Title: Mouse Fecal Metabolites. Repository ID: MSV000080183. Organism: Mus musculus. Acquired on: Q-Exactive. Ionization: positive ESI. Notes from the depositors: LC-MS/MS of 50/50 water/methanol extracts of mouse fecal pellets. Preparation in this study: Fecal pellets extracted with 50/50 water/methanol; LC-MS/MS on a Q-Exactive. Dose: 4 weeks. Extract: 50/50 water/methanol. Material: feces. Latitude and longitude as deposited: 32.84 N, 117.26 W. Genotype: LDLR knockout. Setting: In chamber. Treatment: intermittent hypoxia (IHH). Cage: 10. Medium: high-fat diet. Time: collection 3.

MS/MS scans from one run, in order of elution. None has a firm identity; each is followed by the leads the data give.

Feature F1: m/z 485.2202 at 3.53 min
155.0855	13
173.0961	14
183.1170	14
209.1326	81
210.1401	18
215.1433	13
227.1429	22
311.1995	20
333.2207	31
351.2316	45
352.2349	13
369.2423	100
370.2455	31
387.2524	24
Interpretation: Likely formula C24H36O8S ([M+H]+, ion C24H37O8S+). Likely class: Steroids and steroid derivatives.
Assigned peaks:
155.0855: C12H11+
173.0961: C12H13O+
183.1170: C14H15+
209.1326: C16H17+
210.1401: C16H18+•
215.1433: C15H19O+
227.1429: C16H19O+
311.1995: C21H27O2+
387.2524: C24H35O4+ loss of H2O4S

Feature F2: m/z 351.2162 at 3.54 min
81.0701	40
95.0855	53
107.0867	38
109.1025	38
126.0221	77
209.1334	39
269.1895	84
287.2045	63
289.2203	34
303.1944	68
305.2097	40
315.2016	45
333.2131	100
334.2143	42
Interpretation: The ion is C20H31O5+. A better scan would help confirm this.

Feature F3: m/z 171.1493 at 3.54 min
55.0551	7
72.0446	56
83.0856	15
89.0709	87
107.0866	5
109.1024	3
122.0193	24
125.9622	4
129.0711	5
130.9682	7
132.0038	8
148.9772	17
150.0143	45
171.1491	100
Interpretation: Tentatively 3-Cyclohexyl-1,1-dimethylurea, CN(C)C(=O)NC1CCCCC1 (C9H18N2O, [M+H]+).
Chance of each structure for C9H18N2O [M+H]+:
62% 3-Cyclohexyl-1,1-dimethylurea, CN(C)C(=O)NC1CCCCC1
38% something else
Assigned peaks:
55.0551: C4H7+
72.0446: C3H6NO+ loss of C6H13N
83.0856: C6H11+ loss of C3H8N2O
89.0709: C3H9N2O+ loss of C6H10
107.0866: C8H11+ loss of CH8N2O
171.1491: C9H19N2O+ precursor

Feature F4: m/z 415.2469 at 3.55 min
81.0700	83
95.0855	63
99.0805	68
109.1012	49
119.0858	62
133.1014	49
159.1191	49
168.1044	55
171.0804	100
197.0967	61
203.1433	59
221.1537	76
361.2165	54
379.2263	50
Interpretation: Ion formula probably C25H35O5+.
Assigned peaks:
81.0700: C6H9+
95.0855: C7H11+
99.0805: C6H11O+
109.1012: C8H13+
119.0858: C9H11+
133.1014: C10H13+
171.0804: C12H11O+
197.0967: C14H13O+
203.1433: C14H19O+
221.1537: C14H21O2+
361.2165: C25H29O2+ loss of 3 H2O
379.2263: C25H31O3+ loss of 2 H2O

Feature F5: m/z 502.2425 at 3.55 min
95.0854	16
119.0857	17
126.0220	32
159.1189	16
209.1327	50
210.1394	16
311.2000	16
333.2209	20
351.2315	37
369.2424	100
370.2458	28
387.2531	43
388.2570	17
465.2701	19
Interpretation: The ion is C24H40NO8S+.

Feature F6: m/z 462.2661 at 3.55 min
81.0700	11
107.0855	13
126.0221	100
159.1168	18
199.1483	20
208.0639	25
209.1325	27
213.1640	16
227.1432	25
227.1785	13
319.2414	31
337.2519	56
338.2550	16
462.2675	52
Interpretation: Ion formula probably C26H40NO4S+.
Assigned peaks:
81.0700: C6H9+
107.0855: C8H11+
126.0221: C2H8NO3S+
159.1168: C12H15+
199.1483: C15H19+
208.0639: C7H14NO4S+
209.1325: C16H17+
213.1640: C16H21+
227.1432: C16H19O+
227.1785: C17H23+
319.2414: C24H31+
337.2519: C24H33O+
462.2675: C26H40NO4S+ precursor

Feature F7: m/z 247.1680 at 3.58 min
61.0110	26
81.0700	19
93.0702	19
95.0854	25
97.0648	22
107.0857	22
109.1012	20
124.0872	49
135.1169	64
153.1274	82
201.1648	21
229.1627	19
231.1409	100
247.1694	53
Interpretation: The ion is C16H23O2+.
Chance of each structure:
6% 10-phenoxydecanoic acid, O=C(O)CCCCCCCCCOc1ccccc1 as [M+H-H2O]+
5% C=CCCCCCCCC(=O)Oc1ccccc1 as [M+H]+ (in silico)
89% something else
Assigned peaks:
81.0700: C6H9+
93.0702: C7H9+
95.0854: C7H11+
97.0648: C6H9O+
107.0857: C8H11+
109.1012: C8H13+
135.1169: C10H15+
153.1274: C10H17O+ loss of C6H6O
201.1648: C15H21+ loss of CH2O2
247.1694: C16H23O2+ precursor

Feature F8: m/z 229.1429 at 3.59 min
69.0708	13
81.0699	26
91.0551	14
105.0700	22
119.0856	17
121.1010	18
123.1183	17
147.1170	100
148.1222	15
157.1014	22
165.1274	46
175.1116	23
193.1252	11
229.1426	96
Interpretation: Likely the lipid FA 12:2;O2 (C12H20O4, [M+H]+).
Assigned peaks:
69.0708: C5H9+
81.0699: C6H9+
91.0551: C7H7+
105.0700: C8H9+
119.0856: C9H11+
121.1010: C9H13+
147.1170: C11H15+ loss of CH6O4
157.1014: C12H13+ loss of H8O4
165.1274: C11H17O+ loss of CH2O2 + H2O
175.1116: C12H15O+ loss of 3 H2O
229.1426: C12H21O4+ precursor

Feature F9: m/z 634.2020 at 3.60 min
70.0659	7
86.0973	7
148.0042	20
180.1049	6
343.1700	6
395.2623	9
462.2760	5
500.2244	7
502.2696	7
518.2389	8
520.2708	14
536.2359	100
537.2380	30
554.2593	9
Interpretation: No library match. No formula scored well. Low-mass fragments fit 86.0973 C5H12N+, 70.0659 C4H8N+.

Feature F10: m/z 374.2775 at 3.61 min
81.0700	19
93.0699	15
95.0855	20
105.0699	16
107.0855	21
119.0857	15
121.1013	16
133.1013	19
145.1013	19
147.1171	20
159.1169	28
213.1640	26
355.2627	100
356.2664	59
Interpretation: The ion is C24H37O3+. What was isolated is the M+1 isotope of that ion.

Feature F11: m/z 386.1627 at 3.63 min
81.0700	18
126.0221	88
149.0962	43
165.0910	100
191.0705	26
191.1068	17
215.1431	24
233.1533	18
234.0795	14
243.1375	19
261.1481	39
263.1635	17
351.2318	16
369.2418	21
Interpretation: Likely formula C18H27NO6S ([M+H]+, ion C18H28NO6S+).
Chance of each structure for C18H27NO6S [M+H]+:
32% alpha-CEHC taurine, Cc1c(C)c2c(c(C)c1O)CCC(C)(CCC(=O)NCCS(=O)(=O)O)O2
68% something else
Assigned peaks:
81.0700: C6H9+
126.0221: C2H8NO3S+
149.0962: C10H13O+
165.0910: C10H13O2+
191.0705: C11H11O3+
191.1068: C12H15O2+
215.1431: C15H19O+
233.1533: C15H21O2+
234.0795: C9H16NO4S+
243.1375: C16H19O2+
261.1481: C16H21O3+
263.1635: C16H23O3+

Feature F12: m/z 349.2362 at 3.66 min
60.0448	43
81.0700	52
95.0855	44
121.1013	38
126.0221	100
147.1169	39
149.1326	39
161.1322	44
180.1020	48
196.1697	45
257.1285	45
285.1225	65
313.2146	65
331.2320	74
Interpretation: The ion is C21H33O4+.
Chance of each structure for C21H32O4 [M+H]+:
37% Alfadolone, CC12CC(=O)C3C(CCC4CC(O)CCC43C)C1CCC2C(=O)CO
10% CC(=O)C1(O)CCC2C3CCC4CC(O)CCC4(C)C3C(=O)CC21C
53% something else
Assigned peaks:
81.0700: C6H9+
95.0855: C7H11+
121.1013: C9H13+
147.1169: C11H15+
149.1326: C11H17+
161.1322: C12H17+
313.2146: C21H29O2+ loss of 2 H2O

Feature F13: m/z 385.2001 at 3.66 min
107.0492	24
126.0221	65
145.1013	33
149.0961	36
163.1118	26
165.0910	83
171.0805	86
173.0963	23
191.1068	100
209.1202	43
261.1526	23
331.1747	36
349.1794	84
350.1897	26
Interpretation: Ion formula probably C23H29O5+.
Assigned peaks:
107.0492: C7H7O+
145.1013: C11H13+
149.0961: C10H13O+
163.1118: C11H15O+
165.0910: C10H13O2+
171.0805: C12H11O+
173.0963: C12H13O+
191.1068: C12H15O2+
349.1794: C23H25O3+ loss of 2 H2O
350.1897: C23H26O3+•

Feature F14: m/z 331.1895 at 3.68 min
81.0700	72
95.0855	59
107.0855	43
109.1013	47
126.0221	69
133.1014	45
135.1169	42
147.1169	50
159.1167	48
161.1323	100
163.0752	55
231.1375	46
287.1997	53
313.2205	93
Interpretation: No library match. No formula scored well. Losses from the precursor: CO2 to 287.1997. Low-mass fragments fit 161.1323 C12H17+, 159.1167 C12H15+, 147.1169 C11H15+, 135.1169 C10H15+, 133.1014 C10H13+, 109.1013 C8H13+, 107.0855 C8H11+, 95.0855 C7H11+, 81.0700 C6H9+.

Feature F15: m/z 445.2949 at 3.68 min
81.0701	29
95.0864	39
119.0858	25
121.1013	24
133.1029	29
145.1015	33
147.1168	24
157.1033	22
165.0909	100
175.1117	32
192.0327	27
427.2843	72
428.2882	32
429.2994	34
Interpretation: The ion is C27H41O5+. A better scan would help confirm this.
Chance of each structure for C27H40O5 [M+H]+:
7% CC(CC1CC(C)(O)C(=O)O1)C1CCC2C3=CC=C4CC(O)CC(O)C4(C)C3CCC21C
3% calcitriol 26,23-lactone, C=C1C(=CC=C2CCCC3(C)C2CCC3C(C)CC2CC(C)(O)C(=O)O2)CC(O)CC1O
90% something else
Assigned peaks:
81.0701: C6H9+
95.0864: C7H11+
119.0858: C9H11+
121.1013: C9H13+
145.1015: C11H13+
147.1168: C11H15+
165.0909: C10H13O2+
175.1117: C12H15O+
427.2843: C27H39O4+ loss of H2O

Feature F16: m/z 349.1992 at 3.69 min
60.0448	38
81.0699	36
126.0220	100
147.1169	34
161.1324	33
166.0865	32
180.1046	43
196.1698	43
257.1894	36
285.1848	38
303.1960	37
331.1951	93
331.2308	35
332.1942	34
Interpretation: Ion formula probably C20H29O5+.

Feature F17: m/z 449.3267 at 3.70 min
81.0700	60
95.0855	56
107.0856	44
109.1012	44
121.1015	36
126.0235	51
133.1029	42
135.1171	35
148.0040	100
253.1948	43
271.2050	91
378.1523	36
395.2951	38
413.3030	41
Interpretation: Ion formula probably C27H45O5+.

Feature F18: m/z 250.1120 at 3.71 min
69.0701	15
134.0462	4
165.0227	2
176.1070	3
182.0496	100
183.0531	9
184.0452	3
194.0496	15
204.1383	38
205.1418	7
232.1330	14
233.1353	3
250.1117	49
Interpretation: Tentatively N-(3-methylbut-2-enyl)-2-methylsulfanyl-7H-purin-6-amine, CSc1nc(NCC=C(C)C)c2[nH]cnc2n1 (C11H15N5S, [M+H]+).
Chance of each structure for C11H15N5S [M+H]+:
69% N-(3-methylbut-2-enyl)-2-methylsulfanyl-7H-purin-6-amine, CSc1nc(NCC=C(C)C)c2[nH]cnc2n1
31% something else
Assigned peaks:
69.0701: C5H9+
182.0496: C6H8N5S+ loss of C5H8
194.0496: C7H8N5S+ loss of C4H8
204.1383: C11H16N4+•
250.1117: C11H16N5S+ precursor

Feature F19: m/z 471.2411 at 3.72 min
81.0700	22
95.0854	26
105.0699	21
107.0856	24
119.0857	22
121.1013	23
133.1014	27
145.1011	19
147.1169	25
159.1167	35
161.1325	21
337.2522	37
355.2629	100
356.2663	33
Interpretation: Ion formula probably C24H39O7S+.
Assigned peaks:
81.0700: C6H9+
95.0854: C7H11+
105.0699: C8H9+
107.0856: C8H11+
119.0857: C9H11+
121.1013: C9H13+
133.1014: C10H13+
145.1011: C11H13+
147.1169: C11H15+
159.1167: C12H15+
161.1325: C12H17+

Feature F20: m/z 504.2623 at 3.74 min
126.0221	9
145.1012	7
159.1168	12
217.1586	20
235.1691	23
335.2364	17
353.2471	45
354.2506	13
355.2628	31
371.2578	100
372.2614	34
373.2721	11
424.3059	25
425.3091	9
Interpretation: The ion is C24H42NO8S+. A better scan would help confirm this.

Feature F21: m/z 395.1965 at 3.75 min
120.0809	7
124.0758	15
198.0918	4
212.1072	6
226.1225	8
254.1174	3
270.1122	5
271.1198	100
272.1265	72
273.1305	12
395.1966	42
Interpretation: Ion formula probably C23H27N2O4+.
Assigned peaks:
120.0809: C8H10N+
124.0758: C7H10NO+
198.0918: C13H12NO+
212.1072: C14H14NO+
226.1225: C15H16NO+
270.1122: C16H16NO3+
271.1198: C16H17NO3+•
272.1265: C16H18NO3+
395.1966: C23H27N2O4+ precursor

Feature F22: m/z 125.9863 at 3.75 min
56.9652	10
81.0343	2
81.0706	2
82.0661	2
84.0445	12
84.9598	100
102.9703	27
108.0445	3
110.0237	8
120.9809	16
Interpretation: Likely calcium adduct ion: CaC3H4NO2+.

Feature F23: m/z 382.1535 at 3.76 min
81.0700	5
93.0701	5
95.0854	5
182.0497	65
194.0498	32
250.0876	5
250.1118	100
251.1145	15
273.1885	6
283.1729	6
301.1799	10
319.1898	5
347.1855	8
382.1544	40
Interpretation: [M+H]+ of C16H23N5O4S, probably CSc1nc(NCC=C(C)C)c2ncn(C3OC(CO)C(O)C3O)c2n1.
Chance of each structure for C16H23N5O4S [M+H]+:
72% CSc1nc(NCC=C(C)C)c2ncn(C3OC(CO)C(O)C3O)c2n1
28% something else
Assigned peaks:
81.0700: C6H9+
93.0701: C7H9+
95.0854: C7H11+
182.0497: C6H8N5S+
194.0498: C7H8N5S+
250.1118: C11H16N5S+ (piece *n1cnc2c(NCC=C(C)C)nc(SC)nc21)
382.1544: C16H24N5O4S+ precursor

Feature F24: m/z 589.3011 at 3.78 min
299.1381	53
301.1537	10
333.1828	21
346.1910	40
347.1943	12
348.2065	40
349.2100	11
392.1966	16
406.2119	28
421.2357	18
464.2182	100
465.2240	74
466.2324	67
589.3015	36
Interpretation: Likely formula C33H40N4O6 ([M+H]+, ion C33H41N4O6+). Likely class: Tetrapyrroles and derivatives.
Chance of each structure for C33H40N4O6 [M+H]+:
13% CC=C1C(=CC2=NC(=Cc3[nH]c(CC4NC(=O)C(CC)=C4C)c(C)c3CCC(=O)O)C(CCC(=O)O)=C2C)NC(=O)C1C (in silico)
87% something else
Assigned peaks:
299.1381: C17H19N2O3+
301.1537: C17H21N2O3+
346.1910: C22H24N3O+
348.2065: C22H26N3O+
392.1966: C23H26N3O3+
406.2119: C24H28N3O3+
464.2182: C26H30N3O5+
465.2240: C28H33O6+
466.2324: C26H32N3O5+
589.3015: C33H41N4O6+ precursor

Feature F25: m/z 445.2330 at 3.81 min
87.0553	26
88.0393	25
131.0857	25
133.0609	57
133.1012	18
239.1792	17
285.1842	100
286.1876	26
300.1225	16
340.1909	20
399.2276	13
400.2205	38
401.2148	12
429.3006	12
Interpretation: Likely formula C24H32N2O6 ([M+H]+, ion C24H33N2O6+).
Assigned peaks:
87.0553: C3H7N2O+
88.0393: C3H6NO2+
131.0857: C10H11+
133.0609: C4H9N2O3+
133.1012: C10H13+
239.1792: C18H23+
285.1842: C19H25O2+
300.1225: C17H18NO4+
340.1909: C21H26NO3+
399.2276: C23H31N2O4+ loss of CH2O2

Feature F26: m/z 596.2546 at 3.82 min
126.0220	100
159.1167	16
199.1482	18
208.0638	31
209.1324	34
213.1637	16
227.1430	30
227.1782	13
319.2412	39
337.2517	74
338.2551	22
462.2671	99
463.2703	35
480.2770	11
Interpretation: Tentatively 3-Sulfocholyltaurine, CC(CCC(=O)NCCS(=O)(=O)O)C1CCC2C3C(O)CC4CC(OS(=O)(=O)O)CCC4(C)C3CC(O)C12C or a related isomer (C26H45NO10S2, [M+H]+). Likely class: Steroids and steroid derivatives.
Chance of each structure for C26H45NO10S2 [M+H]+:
40% 3-Sulfocholyltaurine, CC(CCC(=O)NCCS(=O)(=O)O)C1CCC2C3C(O)CC4CC(OS(=O)(=O)O)CCC4(C)C3CC(O)C12C
13% CC(CCC(=O)NCCS(=O)(=O)O)C1CCC2C3C(OS(=O)(=O)O)CC4CC(O)CCC4(C)C3CC(O)C12C
6% CC(CCC(=O)NCCS(=O)(=O)O)C1CCC2C3C(OS(=O)(=O)O)C(O)C4CC(O)CCC4(C)C3CCC12C
41% something else
Assigned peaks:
126.0220: C2H8NO3S+
159.1167: C12H15+
199.1482: C15H19+
208.0638: C7H14NO4S+
209.1324: C16H17+
213.1637: C16H21+
227.1430: C16H19O+
227.1782: C17H23+
319.2412: C24H31+
337.2517: C24H33O+
462.2671: C22H40NO9+
480.2770: C22H42NO10+

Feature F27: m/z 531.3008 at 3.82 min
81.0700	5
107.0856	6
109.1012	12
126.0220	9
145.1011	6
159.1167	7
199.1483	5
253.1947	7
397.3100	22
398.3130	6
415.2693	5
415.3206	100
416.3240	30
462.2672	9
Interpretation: Likely formula C27H46O8S ([M+H]+, ion C27H47O8S+).

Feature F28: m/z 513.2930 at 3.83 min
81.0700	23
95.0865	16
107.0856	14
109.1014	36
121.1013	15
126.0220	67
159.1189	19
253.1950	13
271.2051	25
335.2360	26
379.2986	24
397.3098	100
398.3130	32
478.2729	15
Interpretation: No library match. No formula scored well. Low-mass fragments fit 121.1013 C9H13+, 109.1014 C8H13+, 107.0856 C8H11+, 95.0865 C7H11+, 81.0700 C6H9+.

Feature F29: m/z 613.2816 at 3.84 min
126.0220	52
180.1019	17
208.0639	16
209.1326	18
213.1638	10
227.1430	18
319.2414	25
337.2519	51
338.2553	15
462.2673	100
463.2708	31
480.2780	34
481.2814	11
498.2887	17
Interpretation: Tentatively 3-Sulfocholyltaurine, CC(CCC(=O)NCCS(=O)(=O)O)C1CCC2C3C(O)CC4CC(OS(=O)(=O)O)CCC4(C)C3CC(O)C12C or a related isomer (C26H45NO10S2, [M+NH4]+). Likely class: Steroids and steroid derivatives.
Chance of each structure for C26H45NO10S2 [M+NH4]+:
28% 3-Sulfocholyltaurine, CC(CCC(=O)NCCS(=O)(=O)O)C1CCC2C3C(O)CC4CC(OS(=O)(=O)O)CCC4(C)C3CC(O)C12C
14% CC(CCC(=O)NCCS(=O)(=O)O)C1CCC2C3C(OS(=O)(=O)O)CC4CC(O)CCC4(C)C3CC(O)C12C
3% CC(CCC(=O)NCCS(=O)(=O)O)C1CCC2C3C(O)CC4CC(O)CCC4(C)C3CC(OS(=O)(=O)O)C12C (in silico)
55% something else
Assigned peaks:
126.0220: C2H8NO3S+
180.1019: C10H14NO2+
208.0639: C7H14NO4S+
213.1638: C16H21+
227.1430: C16H19O+
498.2887: C23H48NO6S2+
